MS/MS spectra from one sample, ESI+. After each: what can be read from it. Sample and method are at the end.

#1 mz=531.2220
55.054 (47, C4H7+), 57.070 (77, C4H9+), 83.049 (100, C5H7O+), 85.065 (11, C5H9O+), 133.065 (4), 191.071 (5, C11H11O3+), 195.100 (20), 209.080 (6, C11H13O4+)
Best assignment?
Tentatively CC=C(C)C(=O)OC(c1cc(OC)c2c(c1)OCO2)C(C)OC(=O)C(C)(O)C(C)OC(=O)CC(C)C or a related isomer (C26H36O10, [M+Na]+). Likely class: Benzodioxoles. Confidence 0.53. Elutes at 203 s.
Structure candidates for C26H36O10 [M+Na]+, most likely first: 34% CC=C(C)C(=O)OC(c1cc(OC)c2c(c1)OCO2)C(C)OC(=O)C(C)(O)C(C)OC(=O)CC(C)C; 15% CC=C(C)C(=O)OC(c1cc(OC)c2c(c1)OCO2)C(C)OC(=O)C(C)(O)C(C)OC(=O)C(C)CC; 5% COc1cc(C(OC(=O)C=C(C)C)C(C)OC(=O)C(C)(O)C(C)OC(=O)CC(C)C)cc2c1OCO2; 46% something else

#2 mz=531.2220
55.053 (67, C4H7+), 56.057 (12), 57.069 (77, C4H9+), 58.073 (4), 83.049 (100, C5H7O+), 83.094 (4), 84.051 (23), 85.052 (4), 85.064 (17, C5H9O+), 137.058 (4), 151.074 (7, C9H11O2+), 173.120 (4), 193.084 (3), 195.086 (4), 207.064 (5), 209.013 (3), 209.082 (3), 245.115 (4), 247.095 (4), 329.094 (3)
What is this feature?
Tentatively CC=C(C)C(=O)OC(c1cc(OC)c2c(c1)OCO2)C(C)OC(=O)C(C)(O)C(C)OC(=O)CC(C)C or a related isomer (C26H36O10, [M+Na]+). Likely class: Benzodioxoles. Confidence 0.52. Elutes at 189 s.
Structure candidates for C26H36O10 [M+Na]+, most likely first: 34% CC=C(C)C(=O)OC(c1cc(OC)c2c(c1)OCO2)C(C)OC(=O)C(C)(O)C(C)OC(=O)CC(C)C; 15% CC=C(C)C(=O)OC(c1cc(OC)c2c(c1)OCO2)C(C)OC(=O)C(C)(O)C(C)OC(=O)C(C)CC; 5% COc1cc(C(OC(=O)C=C(C)C)C(C)OC(=O)C(C)(O)C(C)OC(=O)CC(C)C)cc2c1OCO2; 46% something else

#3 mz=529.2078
55.054 (37, C4H7+), 83.049 (100, C5H7O+), 193.083 (12, C9H14NaO3+)
What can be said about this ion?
[M+Na]+ of C26H34O10; best candidate, uncertain: Neohelmanthicin A, CC=C(C)C(=O)OC(c1cc(OC)c2c(c1)OCO2)C(C)OC(=O)C(C)(O)C(C)OC(=O)C(C)=CC. Confidence 0.60. Elutes at 188 s.
Structure candidates for C26H34O10 [M+Na]+, most likely first: 60% Neohelmanthicin A, CC=C(C)C(=O)OC(c1cc(OC)c2c(c1)OCO2)C(C)OC(=O)C(C)(O)C(C)OC(=O)C(C)=CC; 40% something else

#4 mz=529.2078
55.054 (1, C4H7+ (piece *C(C)=CC)), 83.049 (8, C5H7O+ (piece *C(=O)C(C)=CC)), 193.084 (24, C9H14NaO3+), 193.153 (1), 239.090 (3), 291.123 (11, C16H19O5+ (piece *C(C)C(OC(=O)C(C)=CC)c1cc(OC)c2c(c1)OCO2)), 429.152 (11), 529.205 (100, C26H34NaO10+ precursor)
What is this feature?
Likely Neohelmanthicin A, CC=C(C)C(=O)OC(c1cc(OC)c2c(c1)OCO2)C(C)OC(=O)C(C)(O)C(C)OC(=O)C(C)=CC (C26H34O10, [M+Na]+). Likely class: Benzodioxoles. Confidence 0.73. Elutes at 193 s.
Structure candidates for C26H34O10 [M+Na]+, most likely first: 73% Neohelmanthicin A, CC=C(C)C(=O)OC(c1cc(OC)c2c(c1)OCO2)C(C)OC(=O)C(C)(O)C(C)OC(=O)C(C)=CC; 3% CC=C(C)C(=O)OC(c1cc(OC)c2c(c1)OCO2)C(C)OC(=O)C(C)(OC(=O)C(C)=CC)C(C)O; 24% something else

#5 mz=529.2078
83.049 (8, C5H7O+ (piece *C(=O)C(C)=CC)), 193.083 (23, C9H14NaO3+), 193.153 (1), 194.085 (1), 239.089 (3, C10H16NaO5+), 291.122 (10, C16H19O5+ (piece *C(C)C(OC(=O)C(C)=CC)c1cc(OC)c2c(c1)OCO2)), 429.152 (9), 529.204 (100, C26H34NaO10+ precursor)
Annotation?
Likely Neohelmanthicin A, CC=C(C)C(=O)OC(c1cc(OC)c2c(c1)OCO2)C(C)OC(=O)C(C)(O)C(C)OC(=O)C(C)=CC (C26H34O10, [M+Na]+). Likely class: Benzodioxoles. Confidence 0.73. Elutes at 188 s.
Structure candidates for C26H34O10 [M+Na]+, most likely first: 73% Neohelmanthicin A, CC=C(C)C(=O)OC(c1cc(OC)c2c(c1)OCO2)C(C)OC(=O)C(C)(O)C(C)OC(=O)C(C)=CC; 3% CC=C(C)C(=O)OC(c1cc(OC)c2c(c1)OCO2)C(C)OC(=O)C(C)(OC(=O)C(C)=CC)C(C)O; 24% something else

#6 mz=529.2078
55.054 (1), 83.049 (7, C5H7O+ (piece *C(=O)C(C)=CC)), 193.083 (29, C9H14NaO3+), 239.089 (2, C10H16NaO5+), 291.123 (10, C16H19O5+ (piece *C(C)C(OC(=O)C(C)=CC)c1cc(OC)c2c(c1)OCO2)), 429.153 (10), 529.205 (100, C26H34NaO10+ precursor)
Which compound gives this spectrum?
Likely Neohelmanthicin A, CC=C(C)C(=O)OC(c1cc(OC)c2c(c1)OCO2)C(C)OC(=O)C(C)(O)C(C)OC(=O)C(C)=CC (C26H34O10, [M+Na]+). Likely class: Benzodioxoles. Confidence 0.73. Elutes at 190 s.
Structure candidates for C26H34O10 [M+Na]+, most likely first: 73% Neohelmanthicin A, CC=C(C)C(=O)OC(c1cc(OC)c2c(c1)OCO2)C(C)OC(=O)C(C)(O)C(C)OC(=O)C(C)=CC; 3% CC=C(C)C(=O)OC(c1cc(OC)c2c(c1)OCO2)C(C)OC(=O)C(C)(OC(=O)C(C)=CC)C(C)O; 24% something else

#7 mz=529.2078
55.054 (7, C4H7+ (piece *C(C)=CC)), 83.049 (61, C5H7O+ (piece *C(=O)C(C)=CC)), 171.101 (3), 193.083 (100, C9H14NaO3+), 239.089 (5), 291.122 (14, C16H19O5+ (piece *C(C)C(OC(=O)C(C)=CC)c1cc(OC)c2c(c1)OCO2)), 429.152 (34), 529.204 (11, C26H34NaO10+ precursor)
Best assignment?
Likely Neohelmanthicin A, CC=C(C)C(=O)OC(c1cc(OC)c2c(c1)OCO2)C(C)OC(=O)C(C)(O)C(C)OC(=O)C(C)=CC (C26H34O10, [M+Na]+). Likely class: Benzodioxoles. Confidence 0.73. Elutes at 193 s.
Structure candidates for C26H34O10 [M+Na]+, most likely first: 73% Neohelmanthicin A, CC=C(C)C(=O)OC(c1cc(OC)c2c(c1)OCO2)C(C)OC(=O)C(C)(O)C(C)OC(=O)C(C)=CC; 3% CC=C(C)C(=O)OC(c1cc(OC)c2c(c1)OCO2)C(C)OC(=O)C(C)(OC(=O)C(C)=CC)C(C)O; 24% something else

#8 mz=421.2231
43.017 (27, C2H3O+), 57.069 (100, C4H9+), 127.111 (39, C8H15O+), 143.085 (38, C11H11+), 146.072 (14, C10H10O+•), 147.080 (44, C10H11O+), 159.080 (21, C11H11O+), 161.096 (58, C11H13O+), 171.080 (40, C12H11O+), 185.058 (26, C12H9O2+), 185.096 (23, C13H13O+), 187.075 (16, C12H11O2+), 187.111 (14, C13H15O+), 189.091 (54, C12H13O2+), 205.086 (34, C12H13O3+), 213.091 (75, C14H13O2+), 215.068 (16, C13H11O3+), 215.107 (59, C14H15O2+), 231.102 (35, C14H15O3+), 233.081 (38, C13H13O4+), 233.116 (26, C14H17O3+), 241.086 (22), 251.090 (39, C13H15O5+), 251.127 (16, C14H19O4+), 259.097 (25, C15H15O4+), 277.107 (59, C15H17O5+), 295.118 (23, C15H19O6+), 377.197 (41, C21H29O6+)
Which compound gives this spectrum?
Best ion formula, uncertain: C23H33O7+. Confidence 0.59. Elutes at 204 s.

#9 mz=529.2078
55.054 (55, C4H7+), 83.049 (100, C5H7O+), 83.094 (4), 193.083 (12, C9H14NaO3+)
Which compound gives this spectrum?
[M+Na]+ of C26H34O10; best candidate, uncertain: Neohelmanthicin A, CC=C(C)C(=O)OC(c1cc(OC)c2c(c1)OCO2)C(C)OC(=O)C(C)(O)C(C)OC(=O)C(C)=CC. Confidence 0.60. Elutes at 193 s.
Structure candidates for C26H34O10 [M+Na]+, most likely first: 60% Neohelmanthicin A, CC=C(C)C(=O)OC(c1cc(OC)c2c(c1)OCO2)C(C)OC(=O)C(C)(O)C(C)OC(=O)C(C)=CC; 40% something else

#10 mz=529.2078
55.054 (64, C4H7+), 83.049 (100, C5H7O+), 193.083 (10, C9H14NaO3+)
Which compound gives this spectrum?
[M+Na]+ of C26H34O10; best candidate, uncertain: Neohelmanthicin A, CC=C(C)C(=O)OC(c1cc(OC)c2c(c1)OCO2)C(C)OC(=O)C(C)(O)C(C)OC(=O)C(C)=CC. Confidence 0.60. Elutes at 201 s.
Structure candidates for C26H34O10 [M+Na]+, most likely first: 60% Neohelmanthicin A, CC=C(C)C(=O)OC(c1cc(OC)c2c(c1)OCO2)C(C)OC(=O)C(C)(O)C(C)OC(=O)C(C)=CC; 40% something else

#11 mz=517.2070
83.049 (8, C5H7O+), 181.084 (29, C8H14NaO3+), 181.151 (1), 195.099 (2, C9H16NaO3+), 227.089 (2, C9H16NaO5+), 291.123 (11, C16H19O5+), 417.152 (11), 517.205 (100, C25H34NaO10+ precursor)
Annotation?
Ion C25H34NaO10+, likely [M+Na]+ of C25H34O10; structure open. Confidence 0.87. Elutes at 187 s.
Structure candidates for C25H34O10 [M+Na]+, most likely first: 48% CC=C(C)C(=O)OC(c1cc(OC)c2c(c1)OCO2)C(C)OC(=O)C(C)(O)C(C)OC(=O)CCC; 9% CC=C(C)C(=O)OC(c1cc(OC)c2c(c1)OCO2)C(C)OC(=O)C(O)C(C)OC(=O)CC(C)C; 3% COc1cc(C(OC(=O)C=C(C)C)C(C)OC(=O)C(O)C(C)OC(=O)CC(C)C)cc2c1OCO2; 40% something else

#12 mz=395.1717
43.054 (14, C3H7+), 71.049 (29, C4H7O+), 159.102 (100, C8H15O3+), 187.097 (24, C9H15O4+), 209.081 (12, C11H13O4+), 261.113 (5, C15H17O4+), 279.123 (5, C15H19O5+), 377.161 (23, C20H25O7+)
What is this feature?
Best ion formula, uncertain: C20H27O8+. Confidence 0.51. Elutes at 186 s.
Structure candidates for C20H28O9 [M+H-H2O]+, most likely first: 18% CCCC(=O)OC(C)C(C)(O)C(=O)OC(C)C(O)c1cc(OC)c2c(c1)OCO2; 82% something else

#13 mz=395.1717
43.054 (46, C3H7+), 71.049 (100, C4H7O+), 71.090 (5), 159.101 (31, C8H15O3+), 187.096 (11, C9H15O4+), 191.070 (7, C11H11O3+), 209.081 (14, C11H13O4+), 247.096 (5, C14H15O4+)
Which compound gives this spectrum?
Best ion formula, uncertain: C20H27O8+. Confidence 0.51. Elutes at 184 s.
Structure candidates for C20H28O9 [M+H-H2O]+, most likely first: 18% CCCC(=O)OC(C)C(C)(O)C(=O)OC(C)C(O)c1cc(OC)c2c(c1)OCO2; 82% something else

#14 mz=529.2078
55.054 (5, C4H7+ (piece *C(C)=CC)), 83.049 (56, C5H7O+ (piece *C(=O)C(C)=CC)), 193.084 (100, C9H14NaO3+), 239.089 (4), 291.123 (11, C16H19O5+ (piece *C(C)C(OC(=O)C(C)=CC)c1cc(OC)c2c(c1)OCO2)), 429.152 (33), 529.205 (9, C26H34NaO10+ precursor)
Identity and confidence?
Likely Neohelmanthicin A, CC=C(C)C(=O)OC(c1cc(OC)c2c(c1)OCO2)C(C)OC(=O)C(C)(O)C(C)OC(=O)C(C)=CC (C26H34O10, [M+Na]+). Confidence 0.73. Elutes at 201 s.
Structure candidates for C26H34O10 [M+Na]+, most likely first: 73% Neohelmanthicin A, CC=C(C)C(=O)OC(c1cc(OC)c2c(c1)OCO2)C(C)OC(=O)C(C)(O)C(C)OC(=O)C(C)=CC; 3% CC=C(C)C(=O)OC(c1cc(OC)c2c(c1)OCO2)C(C)OC(=O)C(C)(OC(=O)C(C)=CC)C(C)O; 24% something else

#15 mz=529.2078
55.054 (5, C4H7+ (piece *C(C)=CC)), 83.049 (70, C5H7O+ (piece *C(=O)C(C)=CC)), 193.083 (100, C9H14NaO3+), 239.089 (5), 291.123 (17, C16H19O5+ (piece *C(C)C(OC(=O)C(C)=CC)c1cc(OC)c2c(c1)OCO2)), 429.152 (28), 529.205 (12, C26H34NaO10+ precursor)
Annotation?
Likely Neohelmanthicin A, CC=C(C)C(=O)OC(c1cc(OC)c2c(c1)OCO2)C(C)OC(=O)C(C)(O)C(C)OC(=O)C(C)=CC (C26H34O10, [M+Na]+). Likely class: Benzodioxoles. Confidence 0.73. Elutes at 195 s.
Structure candidates for C26H34O10 [M+Na]+, most likely first: 73% Neohelmanthicin A, CC=C(C)C(=O)OC(c1cc(OC)c2c(c1)OCO2)C(C)OC(=O)C(C)(O)C(C)OC(=O)C(C)=CC; 3% CC=C(C)C(=O)OC(c1cc(OC)c2c(c1)OCO2)C(C)OC(=O)C(C)(OC(=O)C(C)=CC)C(C)O; 24% something else

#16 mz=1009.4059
69.033 (15, C4H5O+), 71.048 (6, C4H7O+), 83.049 (34, C5H7O+), 159.101 (21, C8H15O3+), 171.101 (4, C9H15O3+), 179.067 (3), 181.083 (62), 187.097 (4, C9H15O4+), 193.084 (100), 209.079 (8, C11H13O4+), 227.088 (4), 235.095 (4), 237.075 (6, C12H13O5+), 238.078 (3), 239.089 (9), 277.106 (12, C15H17O5+), 291.123 (17, C16H19O5+), 297.100 (12), 375.073 (4, C11H19O14+), 377.160 (4, C20H25O7+), 417.152 (25, C22H25O8+), 429.151 (26, C23H25O8+), 515.189 (29, C27H31O10+), 517.204 (37, C27H33O10+), 533.167 (3)
Annotation?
Best ion formula, uncertain: C52H65O20+. Confidence 0.53. Elutes at 183 s.

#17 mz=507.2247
43.018 (25, C2H3O+), 43.054 (4), 55.054 (100, C4H7+), 83.049 (60, C5H7O+), 128.062 (6), 143.086 (15, C11H11+), 147.080 (13, C10H11O+), 161.096 (9, C11H13O+), 171.080 (5, C12H11O+), 172.088 (4), 189.091 (17, C12H13O2+), 199.075 (5, C13H11O2+), 205.086 (4), 213.090 (6, C14H13O2+), 231.101 (6, C14H15O3+)
Annotation?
Best ion formula, uncertain: C26H35O10+. Confidence 0.59. Elutes at 185 s.

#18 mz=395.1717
41.038 (5, C3H5+), 43.017 (5, C2H3O+), 43.054 (100, C3H7+), 71.049 (38, C4H7O+), 105.069 (4), 133.065 (13, C9H9O+), 137.060 (7, C8H9O2+), 147.044 (4), 149.060 (4, C9H9O2+)
What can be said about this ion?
Ion C20H27O8+, likely [M+H]+ of C20H26O8; structure open. A better scan would help confirm this. Confidence 0.80. Elutes at 186 s.

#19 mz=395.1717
41.038 (5, C3H5+), 43.017 (5, C2H3O+), 43.054 (100, C3H7+), 71.049 (45, C4H7O+), 105.070 (3), 133.065 (12, C9H9O+), 137.059 (6, C8H9O2+), 176.047 (3)
Best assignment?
Ion C20H27O8+, likely [M+H]+ of C20H26O8; structure open. A better scan would help confirm this. Confidence 0.81. Elutes at 184 s.

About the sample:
Organism or sample type: Thapsia garganica
Preparation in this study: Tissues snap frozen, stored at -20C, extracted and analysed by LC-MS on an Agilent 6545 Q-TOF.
Study: Thapsia Chemical Defense
Repository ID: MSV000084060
